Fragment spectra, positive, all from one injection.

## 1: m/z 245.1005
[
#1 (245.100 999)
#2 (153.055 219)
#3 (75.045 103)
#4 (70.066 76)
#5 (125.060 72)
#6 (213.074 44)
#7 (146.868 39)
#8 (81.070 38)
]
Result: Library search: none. Formula: undetermined. Neutral losses: CH4O to 213.074. By mass alone: 153.055 C8H9O3+, 125.060 C7H9O2+, 81.070 C6H9+, 75.045 C3H7O2+, 70.066 C4H8N+. tR 0.4 min.

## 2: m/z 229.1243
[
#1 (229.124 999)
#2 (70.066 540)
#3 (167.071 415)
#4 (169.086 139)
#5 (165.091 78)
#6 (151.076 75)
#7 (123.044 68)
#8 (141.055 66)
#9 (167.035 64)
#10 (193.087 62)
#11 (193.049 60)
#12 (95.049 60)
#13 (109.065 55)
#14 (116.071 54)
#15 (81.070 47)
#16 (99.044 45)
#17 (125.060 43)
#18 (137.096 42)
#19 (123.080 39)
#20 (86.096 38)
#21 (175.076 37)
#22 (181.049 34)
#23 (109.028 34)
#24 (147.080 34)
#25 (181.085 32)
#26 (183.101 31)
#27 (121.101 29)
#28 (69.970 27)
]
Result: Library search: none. Formula: undetermined. By mass alone: 151.076 C9H11O2+, 137.096 C9H13O+, 125.060 C7H9O2+, 123.080 C8H11O+, 123.044 C7H7O2+, 121.101 C9H13+, 109.065 C7H9O+, 109.028 C6H5O2+, 99.044 C5H7O2+, 95.049 C6H7O+, 81.070 C6H9+. tR 0.6 min.

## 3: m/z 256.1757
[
#1 (89.060 999) = C4H9O2+
#2 (133.086 578) = C6H13O3+
#3 (239.150 565) = C10H23O6+ (loss of NH3)
#4 (209.766 60)
#5 (177.113 57) = C8H17O4+ (loss of C2H9NO2)
#6 (217.067 52)
#7 (188.844 50)
#8 (63.009 50)
#9 (78.113 45)
#10 (75.921 43)
#11 (65.894 43)
]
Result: [M+NH4]+ of C10H22O6, probably pentaethylene glycol, OCCOCCOCCOCCOCCO. Class: Organooxygen compounds. Confidence 0.90. tR 0.6 min.
Structure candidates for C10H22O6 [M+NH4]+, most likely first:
  pentaethylene glycol, OCCOCCOCCOCCOCCO, p=90%
  something else, p=10%

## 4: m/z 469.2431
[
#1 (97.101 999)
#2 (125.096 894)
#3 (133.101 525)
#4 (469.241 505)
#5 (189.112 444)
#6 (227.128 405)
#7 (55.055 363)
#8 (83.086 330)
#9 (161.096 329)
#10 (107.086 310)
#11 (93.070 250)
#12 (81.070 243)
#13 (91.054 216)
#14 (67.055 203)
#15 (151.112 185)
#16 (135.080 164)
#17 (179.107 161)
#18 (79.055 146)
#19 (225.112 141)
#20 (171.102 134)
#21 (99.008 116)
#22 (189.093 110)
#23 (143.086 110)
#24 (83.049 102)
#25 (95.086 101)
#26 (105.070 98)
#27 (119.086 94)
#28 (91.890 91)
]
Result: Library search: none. Formula candidates: C24H37O9+ 0.72. Under C24H37O9+: peaks explained: 227.128 C12H19O4+, 225.112 C12H17O4+, 189.112 C9H17O4+, 179.107 C11H15O2+, 171.102 C9H15O3+, 161.096 C11H13O+, 151.112 C10H15O+, 143.086 C11H11+, 135.080 C9H11O+, 133.101 C10H13+, 125.096 C8H13O+, 119.086 C9H11+, 107.086 C8H11+, 105.070 C8H9+, 99.008 C4H3O3+, 97.101 C7H13+, 95.086 C7H11+, 93.070 C7H9+, 91.054 C7H7+, 83.086 C6H11+, 83.049 C5H7O+, 81.070 C6H9+, 79.055 C6H7+, 67.055 C5H7+, 55.055 C4H7+. tR 4.2 min.

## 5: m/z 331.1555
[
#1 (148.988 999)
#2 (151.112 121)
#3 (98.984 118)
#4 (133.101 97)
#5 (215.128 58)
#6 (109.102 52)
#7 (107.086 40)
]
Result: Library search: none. Formula candidates: C14H28NaO5S+ 0.10. By mass alone: 151.112 C10H15O+, 133.101 C10H13+, 109.102 C8H13+. tR 4.5 min.

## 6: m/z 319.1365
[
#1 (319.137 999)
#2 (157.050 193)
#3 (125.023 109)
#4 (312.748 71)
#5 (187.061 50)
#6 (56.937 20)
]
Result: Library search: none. Formula: undetermined. By mass alone: 125.023 C6H5O3+. tR 0.4 min.

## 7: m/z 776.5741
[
#1 (89.060 999) = C4H9O2+
#2 (133.086 272) = C6H13O3+
#3 (313.089 260)
#4 (57.071 228) = C4H9+
#5 (71.086 147) = C5H11+
#6 (73.065 114) = C4H9O+
#7 (87.044 108) = C4H7O2+
#8 (85.101 106) = C6H13+
#9 (177.112 96) = C8H17O4+
#10 (455.133 90)
#11 (753.619 85)
#12 (160.938 82)
#13 (165.951 77)
#14 (104.072 68)
#15 (181.173 66)
#16 (50.065 54)
]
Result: Ion C38H82NO14+, likely [M+NH4]+ of C38H78O14; structure open. Class: Organooxygen compounds. Confidence 0.88. tR 5.7 min.
Structure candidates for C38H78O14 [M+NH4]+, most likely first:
  CCCCCCCCCCCCOCCOCCOCCOCCOCCOCCOCCOCCOCCOCCOCCOCCOCCO, p=47%
  something else, p=53%

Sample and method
Species: Homo sapiens
Instrument: Q Exactive
This injection: material: skin swab
Data set: Pharm vs Control Skin study
Repository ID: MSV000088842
